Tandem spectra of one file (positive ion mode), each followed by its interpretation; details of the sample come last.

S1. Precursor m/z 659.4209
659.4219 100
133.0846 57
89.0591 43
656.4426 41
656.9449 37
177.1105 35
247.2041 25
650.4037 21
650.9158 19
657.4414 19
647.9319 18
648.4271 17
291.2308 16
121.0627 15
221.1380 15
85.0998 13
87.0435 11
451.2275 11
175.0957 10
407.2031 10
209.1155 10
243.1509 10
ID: By mass alone: 133.0846 C6H13O3+, 89.0591 C4H9O2+, 87.0435 C4H7O2+, 85.0998 C6H13+. RT 377 s.

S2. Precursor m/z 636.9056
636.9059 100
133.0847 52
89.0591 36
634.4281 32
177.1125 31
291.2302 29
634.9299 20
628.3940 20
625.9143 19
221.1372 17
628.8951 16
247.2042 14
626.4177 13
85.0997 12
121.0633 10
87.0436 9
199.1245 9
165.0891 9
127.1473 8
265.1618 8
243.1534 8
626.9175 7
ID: By mass alone: 133.0847 C6H13O3+, 127.1473 C9H19+, 89.0591 C4H9O2+, 87.0436 C4H7O2+. RT 376 s.

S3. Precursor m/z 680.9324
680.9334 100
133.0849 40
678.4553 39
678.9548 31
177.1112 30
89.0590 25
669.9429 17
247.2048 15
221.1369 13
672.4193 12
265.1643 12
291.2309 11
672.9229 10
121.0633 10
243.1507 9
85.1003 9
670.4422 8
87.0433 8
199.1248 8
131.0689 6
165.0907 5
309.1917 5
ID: By mass alone: 133.0849 C6H13O3+, 131.0689 C6H11O3+, 89.0590 C4H9O2+, 87.0433 C4H7O2+, 85.1003 C6H13+. RT 375 s.

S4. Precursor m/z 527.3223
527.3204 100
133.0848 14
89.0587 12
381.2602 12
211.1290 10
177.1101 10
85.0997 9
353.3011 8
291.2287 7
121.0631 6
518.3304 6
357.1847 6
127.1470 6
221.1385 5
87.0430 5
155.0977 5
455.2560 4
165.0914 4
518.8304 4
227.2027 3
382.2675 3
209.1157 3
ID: By mass alone: 133.0848 C6H13O3+, 127.1470 C9H19+, 89.0587 C4H9O2+, 87.0430 C4H7O2+. RT 378 s.

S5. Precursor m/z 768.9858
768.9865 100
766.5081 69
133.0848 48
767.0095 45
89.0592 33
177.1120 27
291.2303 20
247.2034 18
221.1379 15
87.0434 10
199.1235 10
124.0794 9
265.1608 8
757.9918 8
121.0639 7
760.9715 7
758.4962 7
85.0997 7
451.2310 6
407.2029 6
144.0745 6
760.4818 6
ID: By mass alone: 133.0848 C6H13O3+, 121.0639 C8H9O+, 89.0592 C4H9O2+, 87.0434 C4H7O2+. RT 372 s.

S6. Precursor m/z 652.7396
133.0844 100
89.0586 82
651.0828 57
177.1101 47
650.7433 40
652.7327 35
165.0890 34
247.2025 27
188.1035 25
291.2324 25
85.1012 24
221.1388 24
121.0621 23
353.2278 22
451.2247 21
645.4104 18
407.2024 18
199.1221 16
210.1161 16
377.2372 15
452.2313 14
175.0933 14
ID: By mass alone: 89.0586 C4H9O2+. RT 368 s.

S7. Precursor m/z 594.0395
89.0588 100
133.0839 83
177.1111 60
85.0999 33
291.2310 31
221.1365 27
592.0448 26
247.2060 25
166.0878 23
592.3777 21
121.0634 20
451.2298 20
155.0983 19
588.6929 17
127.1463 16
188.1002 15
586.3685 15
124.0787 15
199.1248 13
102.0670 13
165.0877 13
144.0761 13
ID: By mass alone: 89.0588 C4H9O2+, 85.0999 C6H13+. RT 370 s.

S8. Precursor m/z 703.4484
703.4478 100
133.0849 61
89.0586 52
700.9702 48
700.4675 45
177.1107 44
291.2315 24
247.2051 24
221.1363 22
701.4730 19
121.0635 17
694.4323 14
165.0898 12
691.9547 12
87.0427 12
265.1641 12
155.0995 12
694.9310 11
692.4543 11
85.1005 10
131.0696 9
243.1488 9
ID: By mass alone: 133.0849 C6H13O3+, 131.0696 C6H11O3+, 121.0635 C8H9O+, 89.0586 C4H9O2+, 87.0427 C4H7O2+, 85.1005 C6H13+. RT 374 s.

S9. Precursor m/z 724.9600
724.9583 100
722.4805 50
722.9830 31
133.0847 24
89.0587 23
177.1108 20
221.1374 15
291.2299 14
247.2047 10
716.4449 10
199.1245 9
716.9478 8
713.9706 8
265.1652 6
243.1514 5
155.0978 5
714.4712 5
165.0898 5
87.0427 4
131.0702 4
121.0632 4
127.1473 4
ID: By mass alone: 133.0847 C6H13O3+, 127.1473 C9H19+, 89.0587 C4H9O2+, 87.0427 C4H7O2+. RT 374 s.

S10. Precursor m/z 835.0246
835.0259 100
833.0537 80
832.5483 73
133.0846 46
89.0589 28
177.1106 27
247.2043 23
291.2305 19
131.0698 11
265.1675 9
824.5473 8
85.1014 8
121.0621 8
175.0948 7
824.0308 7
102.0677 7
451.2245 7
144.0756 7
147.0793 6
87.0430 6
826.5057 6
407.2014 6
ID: By mass alone: 144.0756 C5H10N3O2+, 133.0846 C6H13O3+, 131.0698 C6H11O3+, 89.0589 C4H9O2+, 87.0430 C4H7O2+. RT 371 s.

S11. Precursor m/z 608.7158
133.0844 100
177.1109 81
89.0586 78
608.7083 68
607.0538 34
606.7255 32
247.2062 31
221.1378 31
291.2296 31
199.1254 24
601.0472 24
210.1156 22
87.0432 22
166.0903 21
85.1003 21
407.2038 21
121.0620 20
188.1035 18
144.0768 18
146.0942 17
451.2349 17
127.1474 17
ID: By mass alone: 127.1474 C9H19+, 89.0586 C4H9O2+, 87.0432 C4H7O2+, 85.1003 C6H13+. RT 370 s.

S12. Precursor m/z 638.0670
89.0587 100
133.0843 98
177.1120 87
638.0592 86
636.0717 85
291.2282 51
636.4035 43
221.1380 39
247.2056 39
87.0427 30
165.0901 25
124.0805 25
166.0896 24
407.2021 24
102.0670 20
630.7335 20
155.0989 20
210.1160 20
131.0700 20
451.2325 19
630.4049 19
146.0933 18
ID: By mass alone: 165.0901 C10H13O2+, 89.0587 C4H9O2+, 87.0427 C4H7O2+. RT 369 s.

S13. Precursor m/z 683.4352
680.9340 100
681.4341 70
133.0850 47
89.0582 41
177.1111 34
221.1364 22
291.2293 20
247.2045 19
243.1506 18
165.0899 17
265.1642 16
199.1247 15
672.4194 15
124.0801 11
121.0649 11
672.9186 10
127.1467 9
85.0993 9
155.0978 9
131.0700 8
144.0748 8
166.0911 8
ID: Ion formula probably C37H63O11+. A better scan would help confirm this. RT 374 s.

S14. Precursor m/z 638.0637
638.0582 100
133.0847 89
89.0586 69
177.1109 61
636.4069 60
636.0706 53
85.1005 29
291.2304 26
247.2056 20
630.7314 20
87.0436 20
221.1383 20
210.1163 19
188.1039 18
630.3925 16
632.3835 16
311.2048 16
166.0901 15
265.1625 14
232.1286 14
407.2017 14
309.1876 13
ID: By mass alone: 133.0847 C6H13O3+, 89.0586 C4H9O2+, 87.0436 C4H7O2+, 85.1005 C6H13+. RT 369 s.

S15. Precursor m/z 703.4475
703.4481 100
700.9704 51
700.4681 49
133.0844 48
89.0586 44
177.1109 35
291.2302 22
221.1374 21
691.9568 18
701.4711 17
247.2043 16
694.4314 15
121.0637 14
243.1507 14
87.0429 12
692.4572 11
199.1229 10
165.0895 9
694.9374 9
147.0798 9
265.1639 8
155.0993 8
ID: By mass alone: 121.0637 C8H9O+, 89.0586 C4H9O2+, 87.0429 C4H7O2+. RT 376 s.

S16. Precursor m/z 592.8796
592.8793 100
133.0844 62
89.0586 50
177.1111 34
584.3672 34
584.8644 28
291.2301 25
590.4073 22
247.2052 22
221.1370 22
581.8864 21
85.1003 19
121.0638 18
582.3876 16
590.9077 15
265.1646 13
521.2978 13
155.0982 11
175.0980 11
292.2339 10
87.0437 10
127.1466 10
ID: By mass alone: 127.1466 C9H19+, 121.0638 C8H9O+, 89.0586 C4H9O2+, 87.0437 C4H7O2+, 85.1003 C6H13+. RT 378 s.

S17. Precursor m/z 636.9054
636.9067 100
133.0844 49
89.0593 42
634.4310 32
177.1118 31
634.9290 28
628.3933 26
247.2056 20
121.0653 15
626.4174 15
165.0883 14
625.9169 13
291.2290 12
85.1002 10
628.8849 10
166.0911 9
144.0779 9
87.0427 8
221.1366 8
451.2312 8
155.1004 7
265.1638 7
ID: By mass alone: 89.0593 C4H9O2+, 87.0427 C4H7O2+, 85.1002 C6H13+. RT 377 s.

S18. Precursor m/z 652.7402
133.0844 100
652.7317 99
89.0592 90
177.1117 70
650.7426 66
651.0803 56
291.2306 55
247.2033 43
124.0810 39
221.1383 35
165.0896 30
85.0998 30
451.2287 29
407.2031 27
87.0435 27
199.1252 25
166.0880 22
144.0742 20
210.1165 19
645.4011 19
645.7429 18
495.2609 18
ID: By mass alone: 89.0592 C4H9O2+, 87.0435 C4H7O2+. RT 368 s.

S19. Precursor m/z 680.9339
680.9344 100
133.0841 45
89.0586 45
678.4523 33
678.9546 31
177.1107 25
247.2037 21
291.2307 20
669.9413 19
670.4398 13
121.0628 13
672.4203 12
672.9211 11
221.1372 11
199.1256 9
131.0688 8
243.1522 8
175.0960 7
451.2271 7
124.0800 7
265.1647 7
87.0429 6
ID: By mass alone: 89.0586 C4H9O2+, 87.0429 C4H7O2+. RT 374 s.

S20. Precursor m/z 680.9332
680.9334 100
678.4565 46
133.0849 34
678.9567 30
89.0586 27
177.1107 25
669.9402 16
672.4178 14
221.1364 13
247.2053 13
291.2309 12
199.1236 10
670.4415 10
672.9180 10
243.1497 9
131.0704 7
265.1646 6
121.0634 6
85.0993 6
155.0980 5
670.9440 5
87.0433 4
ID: By mass alone: 133.0849 C6H13O3+, 89.0586 C4H9O2+, 87.0433 C4H7O2+. RT 376 s.

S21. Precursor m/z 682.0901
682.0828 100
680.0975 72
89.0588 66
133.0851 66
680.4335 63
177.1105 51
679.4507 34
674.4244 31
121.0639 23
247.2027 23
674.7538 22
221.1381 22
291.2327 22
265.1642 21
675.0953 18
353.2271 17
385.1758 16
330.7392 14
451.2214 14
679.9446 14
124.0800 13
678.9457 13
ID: By mass alone: 133.0851 C6H13O3+, 121.0639 C8H9O+, 89.0588 C4H9O2+. RT 368 s.

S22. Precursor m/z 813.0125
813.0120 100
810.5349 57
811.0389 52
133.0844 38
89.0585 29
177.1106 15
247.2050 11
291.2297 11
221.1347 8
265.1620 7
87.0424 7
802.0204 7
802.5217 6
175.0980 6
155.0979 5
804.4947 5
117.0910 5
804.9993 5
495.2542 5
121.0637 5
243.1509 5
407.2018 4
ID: By mass alone: 121.0637 C8H9O+, 89.0585 C4H9O2+. RT 372 s.

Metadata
Sample origin: Homo sapiens
Acquired on: maXis impact HD
Material: stool (fecal swab)
Method: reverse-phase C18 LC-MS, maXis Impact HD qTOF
Extract: 90% ethanol-water
Title: American Gut Phase 1 - Metabolomics
